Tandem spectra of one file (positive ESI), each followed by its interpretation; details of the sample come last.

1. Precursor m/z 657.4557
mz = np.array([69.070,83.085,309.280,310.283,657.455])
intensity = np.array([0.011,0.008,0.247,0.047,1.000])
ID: [M+Na]+ of C34H66O10; a weak lead is CCCCCCCCC=CCCCCCCCC(=O)OCCOCCOCCOCCOCCOCCOCCOCCO or something close to it. Confidence 0.64. Elutes at 1550 s.
Ranked candidates for C34H66O10 [M+Na]+: CCCCCCCCC=CCCCCCCCC(=O)OCCOCCOCCOCCOCCOCCOCCOCCO 0.64 | other 0.36
Annotated peaks: m/z 69.070 C5H9+ | m/z 309.280 C20H37O2+ | m/z 657.455 C34H66NaO10+ (precursor)

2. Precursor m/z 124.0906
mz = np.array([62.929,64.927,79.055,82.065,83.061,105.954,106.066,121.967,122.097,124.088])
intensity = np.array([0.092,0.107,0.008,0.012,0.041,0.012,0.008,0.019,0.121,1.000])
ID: Small ions: 79.055 C6H7+. Elutes at 1638 s.

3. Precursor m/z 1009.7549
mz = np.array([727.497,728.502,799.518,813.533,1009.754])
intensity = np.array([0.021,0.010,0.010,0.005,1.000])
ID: Ion C56H106NaO13+, likely [M+Na]+ of C56H106O13; structure open. This scan alone may not settle the call. Confidence 0.70. Elutes at 1513 s.
Ranked candidates for C56H106O13 [M+Na]+: CCCCCCCCC=CCCCCCCCC(=O)OCCOCCOCCOCCOCCOCCOCCOCCOCCOCCOC(=O)CCCCCCCC=CCCCCCCCC (in silico) 0.13 | other 0.87
Annotated peaks: m/z 727.497 C38H72NaO11+ | m/z 799.518 C41H76NaO13+ | m/z 813.533 C42H78NaO13+ (loss of C14H28) | m/z 1009.754 C56H106NaO13+ (precursor)

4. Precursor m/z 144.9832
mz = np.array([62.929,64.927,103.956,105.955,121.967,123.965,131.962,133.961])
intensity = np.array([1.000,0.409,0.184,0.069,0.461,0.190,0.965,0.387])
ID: Reads as inorganic or metal-containing ion. Confidence 0.80. Elutes at 1591 s.

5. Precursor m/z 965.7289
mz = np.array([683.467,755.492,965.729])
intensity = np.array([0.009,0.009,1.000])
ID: [M+Na]+ of C54H102O12; a weak lead is CCCCCCCCC=CCCCCCCCC(=O)OCCOCCOCCOCCOCCOCCOCCOCCOCCOC(=O)CCCCCCCC=CCCCCCCCC or something close to it. This scan alone may not settle the call. Confidence 0.67. Elutes at 1524 s.
Ranked candidates for C54H102O12 [M+Na]+: CCCCCCCCC=CCCCCCCCC(=O)OCCOCCOCCOCCOCCOCCOCCOCCOCCOC(=O)CCCCCCCC=CCCCCCCCC 0.67 | other 0.33
Annotated peaks: m/z 755.492 C39H72NaO12+ | m/z 965.729 C54H102NaO12+ (precursor)

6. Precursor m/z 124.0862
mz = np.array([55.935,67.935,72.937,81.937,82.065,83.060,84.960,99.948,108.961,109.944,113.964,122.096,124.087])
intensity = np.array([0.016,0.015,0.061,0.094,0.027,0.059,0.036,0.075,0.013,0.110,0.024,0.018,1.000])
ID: Small ions: 83.060 C4H7N2+, 82.065 C5H8N+. Elutes at 1651 s.

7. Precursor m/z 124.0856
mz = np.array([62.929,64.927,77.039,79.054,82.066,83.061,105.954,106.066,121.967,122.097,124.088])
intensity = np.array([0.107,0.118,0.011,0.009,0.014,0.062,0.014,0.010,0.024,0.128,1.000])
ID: Small ions: 83.061 C4H7N2+, 82.066 C5H8N+, 79.054 C6H7+, 77.039 C6H5+. Elutes at 1595 s.

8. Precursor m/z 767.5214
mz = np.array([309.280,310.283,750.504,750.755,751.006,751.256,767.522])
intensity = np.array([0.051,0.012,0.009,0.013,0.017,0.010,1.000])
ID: Ion formula probably C41H77NaO9P+. This scan alone may not settle the call. Elutes at 1624 s.

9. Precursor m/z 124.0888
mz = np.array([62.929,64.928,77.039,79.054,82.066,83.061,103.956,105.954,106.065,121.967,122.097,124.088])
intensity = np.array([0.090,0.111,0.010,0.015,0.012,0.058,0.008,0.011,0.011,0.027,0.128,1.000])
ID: Small ions: 83.061 C4H7N2+, 79.054 C6H7+, 77.039 C6H5+. Elutes at 1592 s.

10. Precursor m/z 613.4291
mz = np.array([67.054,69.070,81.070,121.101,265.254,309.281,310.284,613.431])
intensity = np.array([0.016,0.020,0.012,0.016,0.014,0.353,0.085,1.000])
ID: Ion C32H62NaO9+, likely [M+Na]+ of C32H62O9; structure open. Confidence 0.78. Elutes at 1534 s.
Ranked candidates for C32H62O9 [M+Na]+: CCCCCCCCC=CCCCCCCCC(=O)OCCOCCOCCOCCOCCOCCOCCO (in silico) 0.20 | other 0.80
Annotated peaks: m/z 67.054 C5H7+ | m/z 69.070 C5H9+ | m/z 121.101 C9H13+ | m/z 265.254 C18H33O+ | m/z 309.281 C20H37O2+ | m/z 613.431 C32H62NaO9+ (precursor)

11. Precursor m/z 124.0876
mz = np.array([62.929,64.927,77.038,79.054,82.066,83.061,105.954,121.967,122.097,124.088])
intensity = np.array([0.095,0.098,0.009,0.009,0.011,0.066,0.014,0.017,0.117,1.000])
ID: Ion formula probably C6H10N3+. Elutes at 1633 s.

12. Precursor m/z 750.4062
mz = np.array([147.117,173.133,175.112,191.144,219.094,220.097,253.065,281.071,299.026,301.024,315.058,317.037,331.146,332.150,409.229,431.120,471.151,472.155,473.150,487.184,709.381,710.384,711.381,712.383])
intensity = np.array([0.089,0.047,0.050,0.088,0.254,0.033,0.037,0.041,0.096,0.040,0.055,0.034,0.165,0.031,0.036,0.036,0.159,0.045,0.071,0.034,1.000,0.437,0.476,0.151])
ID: Formula candidates: C32H65NO16P+ 0.18. Small ions: 147.117 C11H15+. Elutes at 1552 s.

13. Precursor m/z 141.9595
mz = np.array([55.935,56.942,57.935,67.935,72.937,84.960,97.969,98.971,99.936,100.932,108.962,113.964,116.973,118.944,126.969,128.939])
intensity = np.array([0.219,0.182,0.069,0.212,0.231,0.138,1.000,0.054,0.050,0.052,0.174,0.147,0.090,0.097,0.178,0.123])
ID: Reads as inorganic or metal-containing ion. Confidence 0.80. Elutes at 1646 s.

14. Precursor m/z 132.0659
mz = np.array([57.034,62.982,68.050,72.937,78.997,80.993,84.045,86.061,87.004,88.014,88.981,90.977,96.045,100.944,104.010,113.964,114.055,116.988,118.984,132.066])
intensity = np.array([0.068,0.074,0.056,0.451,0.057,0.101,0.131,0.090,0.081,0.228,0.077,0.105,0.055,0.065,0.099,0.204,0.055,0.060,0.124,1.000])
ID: The ion is C5H10NO3+. This scan alone may not settle the call. Much of the strong signal is not assigned to this ion. Elutes at 1665 s.

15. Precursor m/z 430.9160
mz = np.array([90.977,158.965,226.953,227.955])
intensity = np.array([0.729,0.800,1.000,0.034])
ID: Reads as inorganic or metal-containing ion. Confidence 0.80. Elutes at 1643 s.

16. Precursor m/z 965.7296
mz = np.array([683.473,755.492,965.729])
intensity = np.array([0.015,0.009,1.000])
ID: [M+Na]+ of C54H102O12; a weak lead is CCCCCCCCC=CCCCCCCCC(=O)OCCOCCOCCOCCOCCOCCOCCOCCOCCOC(=O)CCCCCCCC=CCCCCCCCC or something close to it. This scan alone may not settle the call. Confidence 0.67. Elutes at 1522 s.
Ranked candidates for C54H102O12 [M+Na]+: CCCCCCCCC=CCCCCCCCC(=O)OCCOCCOCCOCCOCCOCCOCCOCCOCCOC(=O)CCCCCCCC=CCCCCCCCC 0.67 | other 0.33
Annotated peaks: m/z 755.492 C39H72NaO12+ | m/z 965.729 C54H102NaO12+ (precursor)

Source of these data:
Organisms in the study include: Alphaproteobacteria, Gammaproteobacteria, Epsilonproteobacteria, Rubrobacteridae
Acquired on: maXis
Preparation in this study: Cultures (100 mL, mostly ASW/HD 1:10) grown 3-5 days; biomass extracted with acetone, reconstituted in acetonitrile; UPLC C18 column, positive ESI, Bruker maXis HD QToF, data-dependent MS/MS.
Method: C18 reversed phase, positive ESI, maXis QToF
Material: bacterial cells
Extract: acetone extract of biomass
Dataset: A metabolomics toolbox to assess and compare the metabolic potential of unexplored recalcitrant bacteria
Keywords: recalcitrant bacteria, marine bacteria, soil bacteria, novel bacteria species
